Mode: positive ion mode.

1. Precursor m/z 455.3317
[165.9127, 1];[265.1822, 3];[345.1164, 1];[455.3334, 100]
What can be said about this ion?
Ion formula probably C24H48NaO6+. A better scan would help confirm this. Observed at 173 s.

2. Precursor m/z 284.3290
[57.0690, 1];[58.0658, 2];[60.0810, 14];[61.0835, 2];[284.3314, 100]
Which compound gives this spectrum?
Likely cetrimonium, CCCCCCCCCCCCCCCC[N+](C)(C)C or a close isomer (C19H42N, [M]+). Likely class: Organonitrogen compounds. Estimated probability 0.89. Observed at 177 s.
Chance of each structure for C19H42N [M]+: cetrimonium, CCCCCCCCCCCCCCCC[N+](C)(C)C: 89%; other: 11%
Peaks: 57.0690: C4H9+; 58.0658: C3H8N+; 60.0810: C3H10N+; 284.3314: C19H42N+ (precursor)

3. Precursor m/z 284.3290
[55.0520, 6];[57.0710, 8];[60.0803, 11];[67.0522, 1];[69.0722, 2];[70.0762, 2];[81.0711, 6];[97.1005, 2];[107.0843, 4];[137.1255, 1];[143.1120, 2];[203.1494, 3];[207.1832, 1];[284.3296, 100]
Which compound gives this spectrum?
Ion formula C19H42N+; adduct and structure open. Observed at 181 s.

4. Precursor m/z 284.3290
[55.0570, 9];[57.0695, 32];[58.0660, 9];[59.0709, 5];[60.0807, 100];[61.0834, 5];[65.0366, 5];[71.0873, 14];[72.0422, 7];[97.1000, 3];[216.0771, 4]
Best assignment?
Likely cetrimonium, CCCCCCCCCCCCCCCC[N+](C)(C)C or a close isomer (C19H42N, [M]+). Likely class: Organonitrogen compounds. Estimated probability 0.77. Observed at 181 s.
Chance of each structure for C19H42N [M]+: cetrimonium, CCCCCCCCCCCCCCCC[N+](C)(C)C: 77%; other: 23%
Peaks: 57.0695: C4H9+; 58.0660: C3H8N+; 60.0807: C3H10N+

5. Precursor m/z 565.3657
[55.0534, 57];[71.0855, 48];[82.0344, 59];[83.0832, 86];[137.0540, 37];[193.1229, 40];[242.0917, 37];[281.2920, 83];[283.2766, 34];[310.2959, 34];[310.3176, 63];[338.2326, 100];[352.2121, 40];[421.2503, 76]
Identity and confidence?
By mass alone: 71.0855 C5H11+, 55.0534 C4H7+. Observed at 182 s.

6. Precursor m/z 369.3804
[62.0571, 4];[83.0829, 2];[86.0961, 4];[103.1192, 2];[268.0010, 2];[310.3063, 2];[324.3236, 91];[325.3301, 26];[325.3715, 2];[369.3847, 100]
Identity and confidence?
Likely Stearamidopropyl dimethylamine, CCCCCCCCCCCCCCCCCC(=O)NCCCN(C)C or a close isomer (C23H48N2O, [M+H]+). Estimated probability 0.77. Observed at 184 s.
Chance of each structure for C23H48N2O [M+H]+: Stearamidopropyl dimethylamine, CCCCCCCCCCCCCCCCCC(=O)NCCCN(C)C: 77%; N-[3-(dimethylamino)propyl]-16-methylheptadecanamide, CC(C)CCCCCCCCCCCCCCC(=O)NCCCN(C)C: 3%; other: 20%
Peaks: 86.0961: C5H12N+; 324.3236: C21H42NO+ (C2H7N lost); 369.3847: C23H49N2O+ (precursor)

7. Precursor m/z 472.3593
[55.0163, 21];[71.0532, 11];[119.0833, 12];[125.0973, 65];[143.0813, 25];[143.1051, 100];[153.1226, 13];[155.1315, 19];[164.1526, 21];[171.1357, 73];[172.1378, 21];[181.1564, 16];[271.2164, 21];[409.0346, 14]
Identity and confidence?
By mass alone: 125.0973 C8H13O+, 55.0163 C3H3O+. Observed at 186 s.

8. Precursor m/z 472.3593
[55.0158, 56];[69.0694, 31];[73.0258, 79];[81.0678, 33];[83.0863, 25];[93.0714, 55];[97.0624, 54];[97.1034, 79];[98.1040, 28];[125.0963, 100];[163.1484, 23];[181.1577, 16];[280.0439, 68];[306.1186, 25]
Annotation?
By mass alone: 163.1484 C12H19+, 83.0863 C6H11+, 69.0694 C5H9+. Observed at 186 s.

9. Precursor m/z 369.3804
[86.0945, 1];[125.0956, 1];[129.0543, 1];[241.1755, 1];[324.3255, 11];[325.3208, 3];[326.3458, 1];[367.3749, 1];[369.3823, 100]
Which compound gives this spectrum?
Likely Stearamidopropyl dimethylamine, CCCCCCCCCCCCCCCCCC(=O)NCCCN(C)C or a close isomer (C23H48N2O, [M+H]+). Likely class: Fatty Acyls. Estimated probability 0.76. Observed at 186 s.
Chance of each structure for C23H48N2O [M+H]+: Stearamidopropyl dimethylamine, CCCCCCCCCCCCCCCCCC(=O)NCCCN(C)C: 76%; N-[3-(dimethylamino)propyl]-16-methylheptadecanamide, CC(C)CCCCCCCCCCCCCCC(=O)NCCCN(C)C: 3%; other: 21%
Peaks: 125.0956: C8H13O+; 324.3255: C21H42NO+ (C2H7N lost); 325.3208: C20H41N2O+ (C3H8 lost)

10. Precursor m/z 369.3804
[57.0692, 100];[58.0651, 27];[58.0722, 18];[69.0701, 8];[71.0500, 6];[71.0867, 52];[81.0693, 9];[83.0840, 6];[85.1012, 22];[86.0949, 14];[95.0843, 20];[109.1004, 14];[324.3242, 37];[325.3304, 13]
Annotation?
Tentatively Stearamidopropyl dimethylamine, CCCCCCCCCCCCCCCCCC(=O)NCCCN(C)C or a related isomer (C23H48N2O, [M+H]+). A better scan would help confirm this. Estimated probability 0.55. Observed at 187 s.
Chance of each structure for C23H48N2O [M+H]+: Stearamidopropyl dimethylamine, CCCCCCCCCCCCCCCCCC(=O)NCCCN(C)C: 55%; N-[3-(dimethylamino)propyl]-16-methylheptadecanamide, CC(C)CCCCCCCCCCCCCCC(=O)NCCCN(C)C: 4%; other: 41%
Peaks: 57.0692: C4H9+; 58.0651: C3H8N+; 69.0701: C5H9+; 71.0500: C4H7O+; 71.0867: C5H11+; 81.0693: C6H9+; 83.0840: C6H11+; 85.1012: C6H13+; 86.0949: C5H12N+; 95.0843: C7H11+; 109.1004: C8H13+; 324.3242: C21H42NO+ (C2H7N lost)

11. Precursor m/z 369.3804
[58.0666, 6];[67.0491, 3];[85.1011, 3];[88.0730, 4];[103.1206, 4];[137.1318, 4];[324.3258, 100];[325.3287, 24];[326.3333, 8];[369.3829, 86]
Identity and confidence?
Likely Stearamidopropyl dimethylamine, CCCCCCCCCCCCCCCCCC(=O)NCCCN(C)C or a close isomer (C23H48N2O, [M+H]+). A better scan would help confirm this. Estimated probability 0.76. Observed at 190 s.
Chance of each structure for C23H48N2O [M+H]+: Stearamidopropyl dimethylamine, CCCCCCCCCCCCCCCCCC(=O)NCCCN(C)C: 76%; other: 24%
Peaks: 58.0666: C3H8N+; 137.1318: C10H17+; 324.3258: C21H42NO+ (C2H7N lost); 369.3829: C23H49N2O+ (precursor)

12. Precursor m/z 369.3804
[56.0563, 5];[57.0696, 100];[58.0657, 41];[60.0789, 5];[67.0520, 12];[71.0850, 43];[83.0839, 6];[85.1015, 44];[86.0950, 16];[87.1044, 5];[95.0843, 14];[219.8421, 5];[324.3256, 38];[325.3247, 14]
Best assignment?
Tentatively Stearamidopropyl dimethylamine, CCCCCCCCCCCCCCCCCC(=O)NCCCN(C)C or a related isomer (C23H48N2O, [M+H]+). A better scan would help confirm this. Estimated probability 0.52. Observed at 190 s.
Chance of each structure for C23H48N2O [M+H]+: Stearamidopropyl dimethylamine, CCCCCCCCCCCCCCCCCC(=O)NCCCN(C)C: 52%; N-[3-(dimethylamino)propyl]-16-methylheptadecanamide, CC(C)CCCCCCCCCCCCCCC(=O)NCCCN(C)C: 4%; other: 44%
Peaks: 57.0696: C4H9+; 58.0657: C3H8N+; 71.0850: C5H11+; 83.0839: C6H11+; 85.1015: C6H13+; 86.0950: C5H12N+; 95.0843: C7H11+; 324.3256: C21H42NO+ (C2H7N lost)

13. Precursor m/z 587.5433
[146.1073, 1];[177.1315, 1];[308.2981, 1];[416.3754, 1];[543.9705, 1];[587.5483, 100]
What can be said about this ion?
Ion formula C36H72N2NaO2+; adduct and structure open. This ion alone may not settle the call. Observed at 190 s.

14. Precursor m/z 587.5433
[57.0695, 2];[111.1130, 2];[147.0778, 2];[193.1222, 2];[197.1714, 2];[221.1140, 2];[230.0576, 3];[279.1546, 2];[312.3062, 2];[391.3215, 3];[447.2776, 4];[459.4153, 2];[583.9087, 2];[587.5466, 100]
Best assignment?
Ion formula C36H72N2NaO2+; adduct and structure open. This ion alone may not settle the call. Observed at 190 s.

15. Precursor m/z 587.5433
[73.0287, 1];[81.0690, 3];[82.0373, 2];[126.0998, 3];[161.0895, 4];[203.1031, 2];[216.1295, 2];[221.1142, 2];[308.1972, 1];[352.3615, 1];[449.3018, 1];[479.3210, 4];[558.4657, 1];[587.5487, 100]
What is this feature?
Ion formula probably C36H72N2NaO2+. This ion alone may not settle the call. Observed at 192 s.

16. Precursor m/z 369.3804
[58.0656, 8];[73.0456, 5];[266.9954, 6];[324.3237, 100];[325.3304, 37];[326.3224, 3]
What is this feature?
Tentative formulas, best first: C23H49N2O+, score 0.38. Losses from the precursor: C2H7N to 324.3237. By mass alone: 58.0656 C3H8N+. Observed at 192 s.

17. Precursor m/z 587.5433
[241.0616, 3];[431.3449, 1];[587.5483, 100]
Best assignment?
Ion formula C36H72N2NaO2+; adduct and structure open. This ion alone may not settle the call. Observed at 194 s.

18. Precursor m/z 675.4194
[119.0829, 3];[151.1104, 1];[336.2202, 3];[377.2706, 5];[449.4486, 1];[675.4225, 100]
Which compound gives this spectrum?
C40H60NaO7+; most likely C40H60O7 as [M+Na]+. No structure assigned. A better scan would help confirm this. Estimated probability 0.71. Observed at 195 s.
Peaks: 377.2706: C23H37O4+; 675.4225: C40H60NaO7+ (precursor)

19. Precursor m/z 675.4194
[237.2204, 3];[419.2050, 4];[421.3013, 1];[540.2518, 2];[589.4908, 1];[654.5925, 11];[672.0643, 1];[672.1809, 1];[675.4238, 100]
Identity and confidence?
Ion formula probably C40H60NaO7+. A better scan would help confirm this. Observed at 195 s.

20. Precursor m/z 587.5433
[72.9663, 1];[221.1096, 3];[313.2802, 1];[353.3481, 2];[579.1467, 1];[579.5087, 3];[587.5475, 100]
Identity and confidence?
Ion formula C36H72N2NaO2+; adduct and structure open. This ion alone may not settle the call. Observed at 199 s.

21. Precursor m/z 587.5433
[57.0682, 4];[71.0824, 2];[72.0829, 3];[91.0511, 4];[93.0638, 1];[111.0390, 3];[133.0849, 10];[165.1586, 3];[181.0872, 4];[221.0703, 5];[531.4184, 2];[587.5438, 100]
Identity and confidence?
Ion formula C36H72N2NaO2+; adduct and structure open. This ion alone may not settle the call. Observed at 199 s.

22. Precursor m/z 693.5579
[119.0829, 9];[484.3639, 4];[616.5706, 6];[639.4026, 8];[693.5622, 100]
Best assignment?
Ion formula probably C40H78NaO7+. A better scan would help confirm this. Estimated probability 0.74. Observed at 199 s.

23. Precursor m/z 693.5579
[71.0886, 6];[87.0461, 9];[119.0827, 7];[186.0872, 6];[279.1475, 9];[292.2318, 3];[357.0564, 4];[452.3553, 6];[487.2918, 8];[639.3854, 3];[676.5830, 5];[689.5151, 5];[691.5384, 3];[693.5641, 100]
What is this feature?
Ion formula probably C40H78NaO7+. A better scan would help confirm this. Observed at 199 s.

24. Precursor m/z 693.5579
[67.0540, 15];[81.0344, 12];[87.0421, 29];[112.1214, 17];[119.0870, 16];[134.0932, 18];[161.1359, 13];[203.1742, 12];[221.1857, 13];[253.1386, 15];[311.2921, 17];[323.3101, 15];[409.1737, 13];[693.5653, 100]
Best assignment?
Ion formula probably C40H78NaO7+. A better scan would help confirm this. Observed at 200 s.

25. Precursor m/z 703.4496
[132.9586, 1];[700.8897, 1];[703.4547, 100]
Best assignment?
Ion formula probably C42H64NaO7+. A better scan would help confirm this. Observed at 201 s.

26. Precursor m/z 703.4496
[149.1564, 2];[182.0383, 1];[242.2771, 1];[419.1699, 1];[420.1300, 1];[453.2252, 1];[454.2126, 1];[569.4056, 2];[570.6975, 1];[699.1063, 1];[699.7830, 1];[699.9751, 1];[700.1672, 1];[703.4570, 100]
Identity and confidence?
Ion formula probably C42H64NaO7+. A better scan would help confirm this. Observed at 201 s.

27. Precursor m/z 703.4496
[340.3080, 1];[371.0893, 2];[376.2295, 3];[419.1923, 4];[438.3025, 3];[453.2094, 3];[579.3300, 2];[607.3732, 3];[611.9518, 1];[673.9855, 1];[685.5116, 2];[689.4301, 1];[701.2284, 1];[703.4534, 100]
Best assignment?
Ion formula probably C42H64NaO7+. A better scan would help confirm this. Observed at 202 s.

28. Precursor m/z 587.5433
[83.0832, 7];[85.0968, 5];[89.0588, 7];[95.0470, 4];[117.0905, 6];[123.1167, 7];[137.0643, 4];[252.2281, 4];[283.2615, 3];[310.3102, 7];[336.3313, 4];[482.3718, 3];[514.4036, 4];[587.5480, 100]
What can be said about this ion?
Tentatively N-[2-(hexadecanoylamino)ethyl]octadecanamide, CCCCCCCCCCCCCCCCCC(=O)NCCNC(=O)CCCCCCCCCCCCCCC or a related isomer (C36H72N2O2, [M+Na]+). This ion alone may not settle the call. Estimated probability 0.59. Observed at 203 s.
Peaks: 95.0470: C4H8NaO+; 117.0905: C6H13O2+; 123.1167: C9H15+; 252.2281: C14H31NNaO+; 283.2615: C18H35O2+; 310.3102: C20H40NO+; 587.5480: C36H72N2NaO2+ (precursor)

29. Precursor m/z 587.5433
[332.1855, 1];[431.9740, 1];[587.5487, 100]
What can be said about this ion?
Ion formula probably C36H72N2NaO2+. This ion alone may not settle the call. Observed at 205 s.

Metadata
Species: Antarctic bacteria
MS platform: Agilent QTOF
Preparation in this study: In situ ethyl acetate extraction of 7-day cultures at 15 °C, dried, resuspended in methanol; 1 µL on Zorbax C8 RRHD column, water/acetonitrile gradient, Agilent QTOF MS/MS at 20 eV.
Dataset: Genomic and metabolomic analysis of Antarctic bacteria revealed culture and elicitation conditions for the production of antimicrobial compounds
